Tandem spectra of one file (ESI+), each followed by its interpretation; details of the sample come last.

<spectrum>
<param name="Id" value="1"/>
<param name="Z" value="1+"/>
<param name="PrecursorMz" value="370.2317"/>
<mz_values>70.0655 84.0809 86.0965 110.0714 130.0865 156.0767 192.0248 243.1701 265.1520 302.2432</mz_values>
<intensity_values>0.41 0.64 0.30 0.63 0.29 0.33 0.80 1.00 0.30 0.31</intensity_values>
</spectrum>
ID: By mass alone: 86.0965 C5H12N+, 84.0809 C5H10N+, 70.0655 C4H8N+. Possible markers: 86.0965 (leucine or isoleucine immonium), 84.0809 (lysine or pipecolate immonium), 70.0655 (proline immonium). Elutes at 0.4 min.

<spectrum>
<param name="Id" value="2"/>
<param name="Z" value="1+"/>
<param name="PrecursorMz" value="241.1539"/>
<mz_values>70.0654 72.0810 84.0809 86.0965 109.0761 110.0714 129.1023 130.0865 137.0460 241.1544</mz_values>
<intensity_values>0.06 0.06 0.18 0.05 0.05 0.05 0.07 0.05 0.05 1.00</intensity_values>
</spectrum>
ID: Ion formula probably C12H21N2O3+. The call may need more than this one scan. Estimated probability 0.66. Elutes at 0.4 min.

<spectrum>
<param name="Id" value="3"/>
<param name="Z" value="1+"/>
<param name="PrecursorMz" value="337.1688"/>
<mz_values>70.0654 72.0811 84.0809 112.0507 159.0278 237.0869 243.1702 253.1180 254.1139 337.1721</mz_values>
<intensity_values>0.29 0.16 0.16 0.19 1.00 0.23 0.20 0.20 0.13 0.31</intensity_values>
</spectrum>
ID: By mass alone: 84.0809 C5H10N+, 72.0811 C4H10N+, 70.0654 C4H8N+. Possible markers: 84.0809 (lysine or pipecolate immonium), 70.0654 (proline immonium). Elutes at 0.4 min.

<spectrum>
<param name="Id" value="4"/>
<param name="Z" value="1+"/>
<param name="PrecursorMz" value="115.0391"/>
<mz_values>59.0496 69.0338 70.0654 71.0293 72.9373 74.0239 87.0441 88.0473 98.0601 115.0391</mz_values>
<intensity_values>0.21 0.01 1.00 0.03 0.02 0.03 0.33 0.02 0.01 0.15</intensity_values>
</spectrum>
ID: Losses from the precursor: CO to 87.0441. By mass alone: 87.0441 C4H7O2+, 59.0496 C3H7O+. Elutes at 0.6 min.

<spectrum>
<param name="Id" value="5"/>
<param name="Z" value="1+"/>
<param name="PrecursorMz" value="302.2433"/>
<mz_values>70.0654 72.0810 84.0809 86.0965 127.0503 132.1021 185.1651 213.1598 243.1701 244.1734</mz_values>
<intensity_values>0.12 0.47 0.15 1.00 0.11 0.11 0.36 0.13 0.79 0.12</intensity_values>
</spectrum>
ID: Tentative formulas, best first: C15H32N3O3+ (96% of fragment height). Losses from the precursor: C3H9N to 243.1701. By mass alone: 86.0965 C5H12N+, 84.0809 C5H10N+, 72.0810 C4H10N+, 70.0654 C4H8N+. Possible markers: 86.0965 (leucine or isoleucine immonium), 84.0809 (lysine or pipecolate immonium). Elutes at 0.7 min.

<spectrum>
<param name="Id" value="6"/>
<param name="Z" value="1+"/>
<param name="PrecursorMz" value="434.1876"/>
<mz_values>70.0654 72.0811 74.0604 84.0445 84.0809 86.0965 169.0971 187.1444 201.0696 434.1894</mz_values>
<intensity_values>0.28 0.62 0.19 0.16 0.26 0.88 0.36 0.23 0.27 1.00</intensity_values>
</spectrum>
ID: By mass alone: 86.0965 C5H12N+, 84.0809 C5H10N+, 84.0445 C4H6NO+, 74.0604 C3H8NO+, 72.0811 C4H10N+, 70.0654 C4H8N+. Possible markers: 86.0965 (leucine or isoleucine immonium), 84.0809 (lysine or pipecolate immonium), 84.0445 (glutamate or glutamine fragment). Elutes at 0.8 min.

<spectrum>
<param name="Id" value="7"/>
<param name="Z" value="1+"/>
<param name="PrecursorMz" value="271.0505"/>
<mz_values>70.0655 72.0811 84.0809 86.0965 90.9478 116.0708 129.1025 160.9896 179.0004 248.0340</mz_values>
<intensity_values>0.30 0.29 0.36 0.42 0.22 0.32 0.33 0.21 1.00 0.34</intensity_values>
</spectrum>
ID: Probably not a sample metabolite as such: iron adduct ion, FeC10H17NO4+. Estimated probability 0.55. Elutes at 1.2 min.

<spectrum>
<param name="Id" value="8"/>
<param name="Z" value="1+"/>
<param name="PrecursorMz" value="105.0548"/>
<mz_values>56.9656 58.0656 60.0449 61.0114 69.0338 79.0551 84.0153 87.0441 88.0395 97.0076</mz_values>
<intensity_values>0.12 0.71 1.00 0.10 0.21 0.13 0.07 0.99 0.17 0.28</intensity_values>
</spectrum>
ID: Peaks explained: 87.0441 C4H7O2+, 69.0338 C4H5O+. Likely formula C4H8O3 ([M+H]+, ion C4H9O3+). Some main peaks are unassigned, so the spectrum may be mixed. Elutes at 1.3 min.

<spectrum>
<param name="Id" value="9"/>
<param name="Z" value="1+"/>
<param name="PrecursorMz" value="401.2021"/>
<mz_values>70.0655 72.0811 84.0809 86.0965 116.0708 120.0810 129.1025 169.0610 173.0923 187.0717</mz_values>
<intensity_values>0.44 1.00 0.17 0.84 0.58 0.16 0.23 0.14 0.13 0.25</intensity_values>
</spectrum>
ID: Main product ions: 86.0965 C5H12N+, 72.0811 C4H10N+. Likely formula C17H28N4O7 ([M+H]+, ion C17H29N4O7+). Estimated probability 0.89. Elutes at 1.3 min.
Structure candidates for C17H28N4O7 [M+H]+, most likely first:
- CC(C)C(NC(=O)CNC(=O)C(N)CCC(=O)O)C(=O)N1CCCC1C(=O)O (in silico) (0.16)
- not listed (0.84)

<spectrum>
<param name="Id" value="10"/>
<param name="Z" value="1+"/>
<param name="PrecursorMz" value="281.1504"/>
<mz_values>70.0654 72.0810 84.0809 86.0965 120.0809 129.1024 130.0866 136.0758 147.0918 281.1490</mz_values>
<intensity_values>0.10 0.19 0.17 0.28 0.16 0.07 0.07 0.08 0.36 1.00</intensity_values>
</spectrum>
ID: Ion formula probably C14H21N2O4+. Estimated probability 0.82. Elutes at 1.5 min.

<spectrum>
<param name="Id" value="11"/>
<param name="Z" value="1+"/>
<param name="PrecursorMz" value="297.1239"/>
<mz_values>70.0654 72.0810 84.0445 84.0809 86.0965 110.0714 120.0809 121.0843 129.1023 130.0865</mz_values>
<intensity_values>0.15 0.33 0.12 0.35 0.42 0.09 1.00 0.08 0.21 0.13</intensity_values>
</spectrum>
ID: Fragment formulas: 120.0809 C8H10N+, 86.0965 C5H12N+. Tentatively H-Phe-Met-OH, CSCCC(NC(=O)C(N)Cc1ccccc1)C(=O)O or a related isomer (C14H20N2O3S, [M+H]+). Estimated probability 0.63. Elutes at 1.9 min.
Structure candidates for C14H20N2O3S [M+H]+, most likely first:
- H-Phe-Met-OH, CSCCC(NC(=O)C(N)Cc1ccccc1)C(=O)O (0.63)
- not listed (0.37)

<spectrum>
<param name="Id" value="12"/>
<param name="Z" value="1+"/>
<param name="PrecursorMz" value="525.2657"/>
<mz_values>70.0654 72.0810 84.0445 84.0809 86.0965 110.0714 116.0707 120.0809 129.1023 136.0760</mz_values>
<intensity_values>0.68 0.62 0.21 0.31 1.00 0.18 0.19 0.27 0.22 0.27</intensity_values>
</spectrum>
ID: Ion formula probably C28H37N4O6+. The call may need more than this one scan. Estimated probability 0.55. Elutes at 2.2 min.

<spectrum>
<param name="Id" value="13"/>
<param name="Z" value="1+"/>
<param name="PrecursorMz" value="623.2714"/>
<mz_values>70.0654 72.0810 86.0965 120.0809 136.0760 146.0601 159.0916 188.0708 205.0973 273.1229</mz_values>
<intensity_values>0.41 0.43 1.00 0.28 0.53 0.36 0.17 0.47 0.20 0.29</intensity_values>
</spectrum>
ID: Assigned ions: 188.0708 C11H10NO2+, 136.0760 C8H10NO+, 86.0965 C5H12N+. Ion formula probably C32H39N4O9+. Estimated probability 0.69. Elutes at 2.7 min.

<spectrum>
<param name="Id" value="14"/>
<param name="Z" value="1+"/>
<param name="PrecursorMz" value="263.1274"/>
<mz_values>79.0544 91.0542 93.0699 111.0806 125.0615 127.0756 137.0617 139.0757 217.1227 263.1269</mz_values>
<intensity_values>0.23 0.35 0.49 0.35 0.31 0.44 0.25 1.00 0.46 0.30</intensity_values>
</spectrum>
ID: Losses from the precursor: CH2O2 to 217.1227. By mass alone: 93.0699 C7H9+, 91.0542 C7H7+, 79.0544 C6H7+. Possible markers: 91.0542 (benzyl or tropylium). Elutes at 3.0 min.

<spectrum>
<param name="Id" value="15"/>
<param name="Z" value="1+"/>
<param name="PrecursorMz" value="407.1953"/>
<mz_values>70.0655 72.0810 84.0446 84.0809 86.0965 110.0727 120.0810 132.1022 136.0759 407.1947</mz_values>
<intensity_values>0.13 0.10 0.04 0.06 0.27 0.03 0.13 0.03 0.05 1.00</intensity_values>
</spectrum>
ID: Likely formula C22H28N2O4 ([M+Na]+, ion C22H28N2NaO4+). This ion alone may not settle the call. Estimated probability 0.74. Elutes at 3.1 min.

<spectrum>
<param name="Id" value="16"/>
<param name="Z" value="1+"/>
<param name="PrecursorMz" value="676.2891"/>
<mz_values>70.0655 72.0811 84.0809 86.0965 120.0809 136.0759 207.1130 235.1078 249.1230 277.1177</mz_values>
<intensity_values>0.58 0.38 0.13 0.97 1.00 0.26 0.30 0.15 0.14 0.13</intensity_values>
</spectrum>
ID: By mass alone: 120.0809 C8H10N+, 86.0965 C5H12N+, 84.0809 C5H10N+, 72.0811 C4H10N+, 70.0655 C4H8N+. Possible markers: 120.0809 (phenylalanine immonium), 86.0965 (leucine or isoleucine immonium), 70.0655 (proline immonium). Elutes at 3.2 min.

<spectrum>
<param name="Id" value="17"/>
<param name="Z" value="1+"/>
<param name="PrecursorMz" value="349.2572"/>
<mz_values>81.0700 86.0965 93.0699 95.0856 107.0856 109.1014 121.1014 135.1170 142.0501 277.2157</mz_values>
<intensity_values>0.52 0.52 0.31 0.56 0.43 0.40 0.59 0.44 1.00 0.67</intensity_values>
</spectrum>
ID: By mass alone: 142.0501 C6H8NO3+, 135.1170 C10H15+, 121.1014 C9H13+, 109.1014 C8H13+, 107.0856 C8H11+, 95.0856 C7H11+, 86.0965 C5H12N+, 81.0700 C6H9+. Possible markers: 86.0965 (leucine or isoleucine immonium). Elutes at 3.2 min.

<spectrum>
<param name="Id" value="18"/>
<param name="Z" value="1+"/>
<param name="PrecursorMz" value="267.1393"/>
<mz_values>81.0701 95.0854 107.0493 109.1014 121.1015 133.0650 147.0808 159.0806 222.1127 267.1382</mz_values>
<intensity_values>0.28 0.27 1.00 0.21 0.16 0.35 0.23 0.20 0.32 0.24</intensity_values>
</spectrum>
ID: By mass alone: 121.1015 C9H13+, 109.1014 C8H13+, 95.0854 C7H11+, 81.0701 C6H9+. Elutes at 3.3 min.

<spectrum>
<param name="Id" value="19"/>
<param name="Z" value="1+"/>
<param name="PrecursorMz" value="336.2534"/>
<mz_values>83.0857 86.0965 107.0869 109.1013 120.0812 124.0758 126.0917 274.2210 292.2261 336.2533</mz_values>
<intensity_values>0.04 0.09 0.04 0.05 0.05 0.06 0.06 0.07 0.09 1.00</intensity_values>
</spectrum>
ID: Fragments: 292.2261 C18H30NO2+, 126.0917 C7H12NO+, 124.0758 C7H10NO+, 120.0812 C8H10N+, 109.1013 C8H13+, 86.0965 C5H12N+. Ion formula probably C20H34NO3+. Estimated probability 0.79. Elutes at 3.3 min.

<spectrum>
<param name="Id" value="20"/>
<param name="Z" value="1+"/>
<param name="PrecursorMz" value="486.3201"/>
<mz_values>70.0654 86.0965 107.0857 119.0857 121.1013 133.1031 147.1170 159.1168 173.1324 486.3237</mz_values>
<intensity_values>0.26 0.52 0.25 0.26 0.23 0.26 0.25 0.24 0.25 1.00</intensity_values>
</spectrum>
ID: Fragments: 119.0857 C9H11+, 86.0965 C5H12N+, 70.0654 C4H8N+. Ion formula probably C29H44NO5+. Estimated probability 0.70. Elutes at 3.5 min.

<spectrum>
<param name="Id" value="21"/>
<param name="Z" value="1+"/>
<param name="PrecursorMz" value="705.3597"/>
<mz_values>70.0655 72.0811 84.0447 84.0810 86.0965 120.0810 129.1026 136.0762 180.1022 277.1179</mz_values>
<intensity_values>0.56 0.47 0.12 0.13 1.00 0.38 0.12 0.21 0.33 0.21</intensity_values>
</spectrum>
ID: By mass alone: 120.0810 C8H10N+, 86.0965 C5H12N+, 84.0810 C5H10N+, 84.0447 C4H6NO+, 72.0811 C4H10N+, 70.0655 C4H8N+. Possible markers: 120.0810 (phenylalanine immonium), 86.0965 (leucine or isoleucine immonium), 70.0655 (proline immonium). Elutes at 3.5 min.

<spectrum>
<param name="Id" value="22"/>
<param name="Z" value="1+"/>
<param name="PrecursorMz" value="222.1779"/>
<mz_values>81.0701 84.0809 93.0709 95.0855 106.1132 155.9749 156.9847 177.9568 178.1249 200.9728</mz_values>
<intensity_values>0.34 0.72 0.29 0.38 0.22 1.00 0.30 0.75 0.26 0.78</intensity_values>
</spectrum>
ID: No annotation. Elutes at 3.5 min.

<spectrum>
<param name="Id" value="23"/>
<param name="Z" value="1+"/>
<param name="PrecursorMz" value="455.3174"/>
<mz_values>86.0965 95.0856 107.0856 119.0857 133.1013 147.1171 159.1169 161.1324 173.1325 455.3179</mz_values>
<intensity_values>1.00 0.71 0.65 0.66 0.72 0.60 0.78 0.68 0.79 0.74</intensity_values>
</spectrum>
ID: By mass alone: 161.1324 C12H17+, 159.1169 C12H15+, 147.1171 C11H15+, 133.1013 C10H13+, 119.0857 C9H11+, 107.0856 C8H11+, 95.0856 C7H11+, 86.0965 C5H12N+. Possible markers: 86.0965 (leucine or isoleucine immonium). Elutes at 3.5 min.

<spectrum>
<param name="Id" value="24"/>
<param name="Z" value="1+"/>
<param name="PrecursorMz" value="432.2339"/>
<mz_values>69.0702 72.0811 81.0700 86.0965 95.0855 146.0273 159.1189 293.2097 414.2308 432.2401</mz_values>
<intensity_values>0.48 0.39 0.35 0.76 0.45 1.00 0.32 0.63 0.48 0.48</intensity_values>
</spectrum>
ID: By mass alone: 95.0855 C7H11+, 86.0965 C5H12N+, 81.0700 C6H9+, 72.0811 C4H10N+, 69.0702 C5H9+. Possible markers: 86.0965 (leucine or isoleucine immonium). Elutes at 3.6 min.

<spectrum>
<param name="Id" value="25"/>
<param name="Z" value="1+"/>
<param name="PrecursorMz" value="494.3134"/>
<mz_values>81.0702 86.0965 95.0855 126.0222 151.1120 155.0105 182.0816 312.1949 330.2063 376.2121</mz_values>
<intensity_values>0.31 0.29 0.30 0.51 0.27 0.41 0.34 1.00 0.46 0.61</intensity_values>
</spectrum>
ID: Ion formula probably C27H44NO7+. A better scan would help confirm this. Estimated probability 0.70. Elutes at 3.7 min.

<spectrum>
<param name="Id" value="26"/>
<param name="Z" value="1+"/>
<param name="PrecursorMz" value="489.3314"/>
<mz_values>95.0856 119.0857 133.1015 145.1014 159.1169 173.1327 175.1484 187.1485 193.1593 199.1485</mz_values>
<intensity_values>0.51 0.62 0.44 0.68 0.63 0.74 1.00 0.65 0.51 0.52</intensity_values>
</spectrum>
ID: Tentative formulas, best first: C28H45N2O5+ (100% of fragment height). By mass alone: 173.1327 C13H17+, 159.1169 C12H15+, 145.1014 C11H13+, 133.1015 C10H13+, 119.0857 C9H11+, 95.0856 C7H11+. Elutes at 3.8 min.

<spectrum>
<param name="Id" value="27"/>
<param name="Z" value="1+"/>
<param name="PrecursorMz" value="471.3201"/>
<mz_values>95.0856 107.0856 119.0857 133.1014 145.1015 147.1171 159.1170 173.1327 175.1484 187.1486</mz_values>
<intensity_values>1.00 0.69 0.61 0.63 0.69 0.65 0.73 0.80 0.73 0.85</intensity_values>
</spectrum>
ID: Tentative formulas, best first: C29H41F2N2O+ (100% of fragment height); C28H43N2O4+ (96% of fragment height). Top candidate: [M+H]+ of C29H40F2N2O. By mass alone: 173.1327 C13H17+, 159.1170 C12H15+, 147.1171 C11H15+, 145.1015 C11H13+, 133.1014 C10H13+, 119.0857 C9H11+, 107.0856 C8H11+, 95.0856 C7H11+. Elutes at 3.8 min.

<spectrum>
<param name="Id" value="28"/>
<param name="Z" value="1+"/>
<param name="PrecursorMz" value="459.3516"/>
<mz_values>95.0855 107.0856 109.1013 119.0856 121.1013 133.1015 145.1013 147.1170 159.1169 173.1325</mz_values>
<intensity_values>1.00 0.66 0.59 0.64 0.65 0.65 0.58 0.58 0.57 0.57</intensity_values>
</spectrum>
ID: By mass alone: 147.1170 C11H15+, 145.1013 C11H13+, 133.1015 C10H13+, 121.1013 C9H13+, 119.0856 C9H11+, 109.1013 C8H13+, 107.0856 C8H11+, 95.0855 C7H11+. Elutes at 3.8 min.

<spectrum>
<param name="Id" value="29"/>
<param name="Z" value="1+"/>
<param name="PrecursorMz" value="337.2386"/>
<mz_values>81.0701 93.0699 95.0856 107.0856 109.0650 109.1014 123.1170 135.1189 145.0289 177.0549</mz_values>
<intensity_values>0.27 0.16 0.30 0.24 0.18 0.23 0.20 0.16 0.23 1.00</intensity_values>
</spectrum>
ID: Main product ions: 177.0549 C10H9O3+, 145.0289 C9H5O2+, 109.1014 C8H13+, 107.0856 C8H11+, 95.0856 C7H11+, 81.0701 C6H9+. Likely formula C20H32O4 ([M+H]+, ion C20H33O4+). Estimated probability 0.88. Elutes at 3.9 min.

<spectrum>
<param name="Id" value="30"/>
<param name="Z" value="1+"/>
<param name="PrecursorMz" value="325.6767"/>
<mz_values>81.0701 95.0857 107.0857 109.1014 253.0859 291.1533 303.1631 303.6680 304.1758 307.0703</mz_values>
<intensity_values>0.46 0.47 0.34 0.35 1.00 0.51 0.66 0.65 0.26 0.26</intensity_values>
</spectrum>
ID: By mass alone: 109.1014 C8H13+, 107.0857 C8H11+, 95.0857 C7H11+, 81.0701 C6H9+. Elutes at 4.1 min.

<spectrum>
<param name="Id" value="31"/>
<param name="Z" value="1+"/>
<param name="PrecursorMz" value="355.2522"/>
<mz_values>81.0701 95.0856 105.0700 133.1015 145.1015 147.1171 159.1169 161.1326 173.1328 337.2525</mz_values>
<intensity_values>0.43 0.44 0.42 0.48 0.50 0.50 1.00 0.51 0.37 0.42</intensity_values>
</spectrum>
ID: Tentative formulas, best first: C18H35N4OS+ (95% of fragment height). By mass alone: 161.1326 C12H17+, 147.1171 C11H15+, 145.1015 C11H13+, 133.1015 C10H13+, 105.0700 C8H9+, 95.0856 C7H11+, 81.0701 C6H9+. Elutes at 4.1 min.

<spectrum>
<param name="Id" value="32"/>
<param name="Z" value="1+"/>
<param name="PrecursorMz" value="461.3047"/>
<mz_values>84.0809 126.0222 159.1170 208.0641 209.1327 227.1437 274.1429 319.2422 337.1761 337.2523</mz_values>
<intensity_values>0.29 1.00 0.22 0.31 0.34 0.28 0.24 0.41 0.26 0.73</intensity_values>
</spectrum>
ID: Likely formula C26H40N2O5 ([M+H]+, ion C26H41N2O5+). A better scan would help confirm this. Estimated probability 0.73. Elutes at 4.1 min.

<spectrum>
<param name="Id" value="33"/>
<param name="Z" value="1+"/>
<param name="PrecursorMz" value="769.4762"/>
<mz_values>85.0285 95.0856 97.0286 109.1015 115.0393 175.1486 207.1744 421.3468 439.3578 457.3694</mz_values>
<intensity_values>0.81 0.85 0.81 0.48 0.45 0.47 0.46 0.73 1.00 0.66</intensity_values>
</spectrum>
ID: By mass alone: 115.0393 C5H7O3+, 109.1015 C8H13+, 95.0856 C7H11+, 85.0285 C4H5O2+. Elutes at 4.2 min.

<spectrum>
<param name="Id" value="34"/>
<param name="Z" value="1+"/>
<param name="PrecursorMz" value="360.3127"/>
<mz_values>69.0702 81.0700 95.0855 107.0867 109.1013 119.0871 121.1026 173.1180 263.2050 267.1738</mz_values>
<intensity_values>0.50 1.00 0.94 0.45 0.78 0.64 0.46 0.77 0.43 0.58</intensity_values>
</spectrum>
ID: Likely formula C20H38O4 ([M+NH4]+, ion C20H42NO4+). Estimated probability 0.80. Elutes at 4.3 min.

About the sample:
Source: Mus musculus
Mass spectrometer: Q-Exactive
Preparation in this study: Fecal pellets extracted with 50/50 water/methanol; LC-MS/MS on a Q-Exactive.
Time: collection 1
Medium: high-fat diet
Cage: 3
Setting: On counter
Genotype: LDLR knockout
Extract: 50/50 water/methanol
Dose: 8 weeks
Latitude and longitude as deposited: 32.84 N, 117.26 W
Treatment: room air control
Material: feces
Project: Mouse Fecal Metabolites
Tags: Mouse, Fecal, Feces
Accession: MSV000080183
